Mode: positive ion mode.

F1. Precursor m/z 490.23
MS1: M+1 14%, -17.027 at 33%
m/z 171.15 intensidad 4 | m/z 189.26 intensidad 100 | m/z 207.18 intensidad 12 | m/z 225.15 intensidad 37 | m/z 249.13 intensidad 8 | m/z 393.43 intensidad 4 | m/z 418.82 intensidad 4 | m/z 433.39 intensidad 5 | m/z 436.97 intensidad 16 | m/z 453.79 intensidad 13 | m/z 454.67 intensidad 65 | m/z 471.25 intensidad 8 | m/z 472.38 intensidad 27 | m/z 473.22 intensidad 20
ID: Best ion formula, uncertain: C22H36NO11+. This spectrum alone may not be enough to confirm it. tR 19.7 min. Collision energy 35.

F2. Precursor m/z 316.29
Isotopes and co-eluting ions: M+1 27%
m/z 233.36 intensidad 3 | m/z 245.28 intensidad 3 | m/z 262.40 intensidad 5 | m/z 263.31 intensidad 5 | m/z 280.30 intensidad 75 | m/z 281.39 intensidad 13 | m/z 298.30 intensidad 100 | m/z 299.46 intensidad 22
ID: Best ion formula, uncertain: C18H38NO3+. This spectrum alone may not be enough to confirm it. tR 33.2 min. Collision energy 35.

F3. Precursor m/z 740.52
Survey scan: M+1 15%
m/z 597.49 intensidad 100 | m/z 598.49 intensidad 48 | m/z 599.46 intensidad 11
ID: Best ion formula, uncertain: C41H75NO8P+. This spectrum alone may not be enough to confirm it. (p = 0.67). tR 38.8 min. Collision energy 35.

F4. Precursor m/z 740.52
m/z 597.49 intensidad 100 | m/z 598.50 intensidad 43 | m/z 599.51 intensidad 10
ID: Best ion formula, uncertain: C41H75NO8P+. This spectrum alone may not be enough to confirm it. tR 38.9 min. Collision energy 35.

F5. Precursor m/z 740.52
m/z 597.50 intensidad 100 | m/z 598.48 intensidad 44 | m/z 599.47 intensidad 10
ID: Best ion formula, uncertain: C41H75NO8P+. This spectrum alone may not be enough to confirm it. tR 39.2 min. Collision energy 35.

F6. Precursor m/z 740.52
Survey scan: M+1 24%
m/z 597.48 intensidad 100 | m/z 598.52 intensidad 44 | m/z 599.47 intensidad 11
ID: Best ion formula, uncertain: C41H75NO8P+. This spectrum alone may not be enough to confirm it. (p = 0.81). tR 39.4 min. Collision energy 35.

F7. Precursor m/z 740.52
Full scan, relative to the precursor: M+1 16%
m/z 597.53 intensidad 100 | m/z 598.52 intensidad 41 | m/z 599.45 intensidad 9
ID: Best ion formula, uncertain: C41H75NO8P+. This spectrum alone may not be enough to confirm it. (p = 0.66). tR 39.4 min. Collision energy 35.

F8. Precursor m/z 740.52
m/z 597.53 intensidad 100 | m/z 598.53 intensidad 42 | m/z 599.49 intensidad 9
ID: Best ion formula, uncertain: C41H75NO8P+. This spectrum alone may not be enough to confirm it. (p = 0.77). tR 39.7 min. Collision energy 35.

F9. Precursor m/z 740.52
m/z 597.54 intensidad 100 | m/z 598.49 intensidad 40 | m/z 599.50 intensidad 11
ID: Best ion formula, uncertain: C41H75NO8P+. This spectrum alone may not be enough to confirm it. (p = 0.77). tR 39.8 min. Collision energy 35.

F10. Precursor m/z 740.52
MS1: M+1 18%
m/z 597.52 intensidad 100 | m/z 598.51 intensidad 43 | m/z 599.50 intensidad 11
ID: Best ion formula, uncertain: C41H75NO8P+. This spectrum alone may not be enough to confirm it. (p = 0.76). tR 39.8 min. Collision energy 35.

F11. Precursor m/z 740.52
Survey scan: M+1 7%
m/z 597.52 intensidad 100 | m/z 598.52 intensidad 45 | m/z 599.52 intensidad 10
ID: Best ion formula, uncertain: C41H75NO8P+. This spectrum alone may not be enough to confirm it. (p = 0.53). tR 40.0 min. Collision energy 35.

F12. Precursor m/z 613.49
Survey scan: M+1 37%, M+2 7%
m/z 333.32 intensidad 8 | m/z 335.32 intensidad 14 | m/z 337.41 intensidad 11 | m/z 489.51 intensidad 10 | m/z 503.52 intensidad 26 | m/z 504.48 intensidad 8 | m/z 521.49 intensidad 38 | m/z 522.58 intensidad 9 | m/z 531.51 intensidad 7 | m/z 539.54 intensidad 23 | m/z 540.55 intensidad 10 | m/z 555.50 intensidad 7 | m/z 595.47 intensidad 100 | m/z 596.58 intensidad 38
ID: Best ion formula, uncertain: C39H65O5+. This spectrum alone may not be enough to confirm it. tR 43.4 min. Collision energy 35.

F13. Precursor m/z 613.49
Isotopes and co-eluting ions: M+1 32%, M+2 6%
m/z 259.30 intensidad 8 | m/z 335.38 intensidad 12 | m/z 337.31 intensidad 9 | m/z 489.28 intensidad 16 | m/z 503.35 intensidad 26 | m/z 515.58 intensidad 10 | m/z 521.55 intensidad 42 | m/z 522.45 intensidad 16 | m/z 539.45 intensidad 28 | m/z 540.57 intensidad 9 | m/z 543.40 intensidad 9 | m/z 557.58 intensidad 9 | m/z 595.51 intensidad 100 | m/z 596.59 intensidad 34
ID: Best ion formula, uncertain: C39H65O5+. This spectrum alone may not be enough to confirm it. tR 44.3 min. Collision energy 35.

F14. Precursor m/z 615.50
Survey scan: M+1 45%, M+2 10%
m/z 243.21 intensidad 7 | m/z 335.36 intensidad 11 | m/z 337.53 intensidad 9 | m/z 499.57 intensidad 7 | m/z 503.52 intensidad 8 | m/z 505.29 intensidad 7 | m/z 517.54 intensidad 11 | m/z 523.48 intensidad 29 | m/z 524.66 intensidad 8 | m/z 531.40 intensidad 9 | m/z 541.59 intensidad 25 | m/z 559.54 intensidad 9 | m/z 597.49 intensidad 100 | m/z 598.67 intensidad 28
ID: Best ion formula, uncertain: C39H67O5+. This spectrum alone may not be enough to confirm it. tR 51.8 min. Collision energy 35.

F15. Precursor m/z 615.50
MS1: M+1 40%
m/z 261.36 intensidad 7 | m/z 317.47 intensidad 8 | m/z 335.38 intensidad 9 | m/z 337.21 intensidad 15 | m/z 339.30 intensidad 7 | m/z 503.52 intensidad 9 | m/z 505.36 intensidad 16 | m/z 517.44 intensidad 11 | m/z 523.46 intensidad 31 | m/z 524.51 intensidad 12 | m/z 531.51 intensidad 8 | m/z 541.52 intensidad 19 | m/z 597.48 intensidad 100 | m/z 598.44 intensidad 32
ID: Best ion formula, uncertain: C39H67O5+. This spectrum alone may not be enough to confirm it. tR 52.1 min. Collision energy 35.

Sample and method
Organism listed for the study: Glycine max
Instrument: LTQ-FT (Thermo Fisher Scientific)
Sample: organism: Glycine max; cultivar: Tanbakuro; tissue: green seed
Study: Comparison of seed metabolites among soybean varieties
